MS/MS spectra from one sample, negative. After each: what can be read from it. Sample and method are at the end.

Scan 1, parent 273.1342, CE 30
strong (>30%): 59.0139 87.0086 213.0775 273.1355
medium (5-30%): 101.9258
Ion formula probably C13H21O6-. Retention time: 27.2 min.

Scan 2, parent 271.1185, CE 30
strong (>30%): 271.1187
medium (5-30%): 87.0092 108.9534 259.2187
Composition C13H19O6-; not identified further. This scan alone may not settle the call. Retention time: 27.2 min.

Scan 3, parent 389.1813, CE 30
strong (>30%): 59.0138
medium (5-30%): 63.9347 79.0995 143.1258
Ion formula probably C18H29O9-. Retention time: 27.2 min.

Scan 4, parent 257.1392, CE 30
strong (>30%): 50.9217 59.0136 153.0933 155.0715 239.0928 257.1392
Ion formula probably C13H21O5-. The spectrum may be mixed. Retention time: 27.2 min.

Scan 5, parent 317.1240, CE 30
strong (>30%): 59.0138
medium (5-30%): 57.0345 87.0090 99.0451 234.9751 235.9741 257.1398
Ion formula probably C14H21O8-. The call may need more than this one scan. The spectrum may be mixed. Retention time: 27.2 min.

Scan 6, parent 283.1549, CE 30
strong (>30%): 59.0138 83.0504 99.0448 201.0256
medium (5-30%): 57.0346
Ion formula probably C15H23O5-. This scan alone may not settle the call. The spectrum may be mixed. Retention time: 27.2 min.

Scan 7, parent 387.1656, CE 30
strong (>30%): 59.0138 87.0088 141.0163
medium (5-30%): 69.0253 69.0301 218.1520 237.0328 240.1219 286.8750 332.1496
Ion formula probably C18H27O9-. The spectrum may be mixed. Retention time: 27.2 min.

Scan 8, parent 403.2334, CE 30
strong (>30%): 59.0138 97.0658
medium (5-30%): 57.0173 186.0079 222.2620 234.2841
Ion formula probably C20H35O8-. The spectrum may be mixed. Retention time: 27.2 min.

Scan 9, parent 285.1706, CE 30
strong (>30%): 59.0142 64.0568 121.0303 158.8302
Ion formula probably C15H25O5-. This scan alone may not settle the call. The spectrum may be mixed. Retention time: 27.2 min.

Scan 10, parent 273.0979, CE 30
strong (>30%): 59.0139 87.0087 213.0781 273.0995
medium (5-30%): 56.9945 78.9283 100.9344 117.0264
Losses from the precursor: C2H4O2 to 213.0781. Composition C12H17O7-; not identified further. This scan alone may not settle the call. The spectrum may be mixed. Retention time: 27.2 min.

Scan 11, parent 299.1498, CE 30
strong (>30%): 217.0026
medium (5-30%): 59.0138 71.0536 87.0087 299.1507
Ion formula probably C15H23O6-. This ion alone may not settle the call. Much of the strong signal is not assigned to this ion. The spectrum may be mixed. Retention time: 27.2 min.

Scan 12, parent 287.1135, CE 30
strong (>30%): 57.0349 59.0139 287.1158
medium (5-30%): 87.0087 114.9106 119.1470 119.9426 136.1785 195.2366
Candidate ion formulas, none certain: C13H19O7- 0.69. Top candidate: [M-H]- of C13H20O7. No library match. Retention time: 27.2 min.

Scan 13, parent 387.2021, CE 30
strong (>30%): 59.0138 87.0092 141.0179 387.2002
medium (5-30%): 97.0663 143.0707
Ion formula probably C19H31O8-. The spectrum may be mixed. Retention time: 27.2 min.

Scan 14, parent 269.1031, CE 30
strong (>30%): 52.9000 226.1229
Composition C13H17O6-; not identified further. This scan alone may not settle the call. The spectrum may be mixed. Retention time: 27.2 min.

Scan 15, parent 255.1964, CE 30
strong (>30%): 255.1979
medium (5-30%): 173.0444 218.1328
Composition C15H27O3-; not identified further. This scan alone may not settle the call. The spectrum may be mixed. Retention time: 27.2 min.

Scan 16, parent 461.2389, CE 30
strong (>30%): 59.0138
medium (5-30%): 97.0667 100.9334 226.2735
Ion formula probably C22H37O10-. The spectrum may be mixed. Retention time: 27.2 min.

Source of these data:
Source: Caenorhabditis elegans
Acquired on: Thermo Orbitrap ID-X Tribrid
Preparation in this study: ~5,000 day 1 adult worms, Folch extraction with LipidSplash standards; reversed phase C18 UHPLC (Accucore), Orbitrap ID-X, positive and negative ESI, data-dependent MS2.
Material: whole worms (day 1 adults)
Medium: NGM plates with OP50, 51 mM NaCl
Genotype: osm-8(dr170) mutant
Method: negative mode lipidomics, C18
Time: day 1 adult
Project: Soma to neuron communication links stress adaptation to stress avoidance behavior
